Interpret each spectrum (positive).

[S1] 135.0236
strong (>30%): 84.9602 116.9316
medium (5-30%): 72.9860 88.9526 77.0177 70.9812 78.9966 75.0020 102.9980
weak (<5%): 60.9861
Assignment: Reads as inorganic or metal-containing ion. Estimated probability 0.80. tR 21.0 min.

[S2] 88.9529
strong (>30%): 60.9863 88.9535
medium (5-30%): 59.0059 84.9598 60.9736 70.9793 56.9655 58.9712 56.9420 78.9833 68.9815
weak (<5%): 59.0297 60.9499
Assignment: Reads as inorganic or metal-containing ion. Estimated probability 0.80. tR 20.8 min.

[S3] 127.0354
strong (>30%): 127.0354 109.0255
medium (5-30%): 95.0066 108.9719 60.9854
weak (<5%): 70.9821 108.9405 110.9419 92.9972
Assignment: Probably not a sample metabolite as such: magnesium adduct ion, MgC3H7N2O2+. A better scan would help confirm this. Estimated probability 0.50. tR 20.7 min.

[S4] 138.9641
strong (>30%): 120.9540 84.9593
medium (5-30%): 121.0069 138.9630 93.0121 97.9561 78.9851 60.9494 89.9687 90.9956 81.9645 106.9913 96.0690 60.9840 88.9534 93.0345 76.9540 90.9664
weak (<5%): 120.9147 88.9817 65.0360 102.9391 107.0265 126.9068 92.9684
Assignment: Reads as inorganic or metal-containing ion. A better scan would help confirm this. Estimated probability 0.78. tR 21.1 min.

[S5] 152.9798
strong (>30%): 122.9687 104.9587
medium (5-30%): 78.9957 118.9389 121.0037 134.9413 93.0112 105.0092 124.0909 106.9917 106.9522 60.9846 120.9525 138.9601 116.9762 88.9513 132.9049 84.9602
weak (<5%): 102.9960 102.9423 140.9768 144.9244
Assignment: Reads as inorganic or metal-containing ion. Estimated probability 0.80. tR 20.8 min.

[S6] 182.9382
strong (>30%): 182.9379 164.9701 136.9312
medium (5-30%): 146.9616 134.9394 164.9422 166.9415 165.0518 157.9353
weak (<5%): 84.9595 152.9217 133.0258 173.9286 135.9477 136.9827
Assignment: Reads as inorganic or metal-containing ion. Estimated probability 0.80. tR 20.8 min.

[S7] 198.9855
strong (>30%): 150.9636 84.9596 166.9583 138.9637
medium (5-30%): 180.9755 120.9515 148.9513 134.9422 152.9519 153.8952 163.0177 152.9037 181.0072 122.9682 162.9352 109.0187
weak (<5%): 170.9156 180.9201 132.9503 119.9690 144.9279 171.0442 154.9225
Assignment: Reads as inorganic or metal-containing ion. Estimated probability 0.80. tR 20.8 min.

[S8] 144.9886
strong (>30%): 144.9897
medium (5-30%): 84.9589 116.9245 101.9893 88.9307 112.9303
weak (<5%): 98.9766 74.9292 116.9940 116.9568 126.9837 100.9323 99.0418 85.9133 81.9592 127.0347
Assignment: Neutral losses: CO to 116.9940, C2H4 to 116.9568. No confident formula. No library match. tR 20.8 min.

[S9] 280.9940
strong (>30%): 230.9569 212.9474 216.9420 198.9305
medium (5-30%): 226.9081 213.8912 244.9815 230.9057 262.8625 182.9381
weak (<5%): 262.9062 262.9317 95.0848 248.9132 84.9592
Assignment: Reads as inorganic or metal-containing ion. Estimated probability 0.80. tR 20.8 min.

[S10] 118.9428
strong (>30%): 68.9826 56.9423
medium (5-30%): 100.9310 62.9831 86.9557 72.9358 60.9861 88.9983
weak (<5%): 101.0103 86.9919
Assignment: Reads as inorganic or metal-containing ion. Estimated probability 0.80. tR 21.0 min.

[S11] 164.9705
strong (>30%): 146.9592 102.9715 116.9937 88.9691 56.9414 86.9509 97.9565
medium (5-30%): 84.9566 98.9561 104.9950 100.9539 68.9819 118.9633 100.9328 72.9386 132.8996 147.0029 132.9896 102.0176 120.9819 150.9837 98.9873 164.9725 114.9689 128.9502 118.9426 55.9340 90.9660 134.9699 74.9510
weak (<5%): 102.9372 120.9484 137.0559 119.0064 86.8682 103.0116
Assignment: Reads as inorganic or metal-containing ion. Estimated probability 0.80. tR 21.0 min.

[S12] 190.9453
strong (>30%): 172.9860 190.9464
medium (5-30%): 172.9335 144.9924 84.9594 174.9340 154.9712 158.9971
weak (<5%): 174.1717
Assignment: Reads as inorganic or metal-containing ion. Estimated probability 0.80. tR 21.0 min.

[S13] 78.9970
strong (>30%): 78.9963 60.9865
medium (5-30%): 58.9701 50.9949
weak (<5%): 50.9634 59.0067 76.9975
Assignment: Reads as inorganic or metal-containing ion. A better scan would help confirm this. Estimated probability 0.78. tR 21.0 min.

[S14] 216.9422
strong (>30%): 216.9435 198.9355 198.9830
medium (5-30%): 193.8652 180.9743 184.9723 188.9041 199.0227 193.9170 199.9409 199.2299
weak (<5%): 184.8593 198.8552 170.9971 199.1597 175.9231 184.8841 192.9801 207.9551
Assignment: Reads as inorganic or metal-containing ion. A better scan would help confirm this. Estimated probability 0.75. tR 20.9 min.

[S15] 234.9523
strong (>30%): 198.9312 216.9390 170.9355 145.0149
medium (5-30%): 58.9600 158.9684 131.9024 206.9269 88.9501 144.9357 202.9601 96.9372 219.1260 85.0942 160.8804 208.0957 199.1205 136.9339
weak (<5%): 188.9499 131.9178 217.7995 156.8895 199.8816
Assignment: Neutral losses: 2 H2O to 198.9312, CH2O2 + H2O to 170.9355. No confident formula. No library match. tR 20.7 min.

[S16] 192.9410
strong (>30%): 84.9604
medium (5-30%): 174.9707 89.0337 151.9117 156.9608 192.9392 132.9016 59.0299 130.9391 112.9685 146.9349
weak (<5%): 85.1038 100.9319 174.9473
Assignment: Reads as inorganic or metal-containing ion. A better scan would help confirm this. Estimated probability 0.72. tR 20.9 min.

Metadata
Sample origin: Mus musculus
Mass spectrometer: 6545 Q-TOF LC/MS
Study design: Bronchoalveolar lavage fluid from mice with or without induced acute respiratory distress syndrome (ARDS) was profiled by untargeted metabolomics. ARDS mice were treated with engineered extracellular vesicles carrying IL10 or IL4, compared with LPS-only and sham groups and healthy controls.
Treatment: LPS ARDS plus IL4 engineered EVs
Material: bronchoalveolar lavage fluid
Latitude and longitude as deposited: 40.00 N, 83.02 W
Extract: chloroform-methanol-water (1:3:1)
Health: ARDS model
Data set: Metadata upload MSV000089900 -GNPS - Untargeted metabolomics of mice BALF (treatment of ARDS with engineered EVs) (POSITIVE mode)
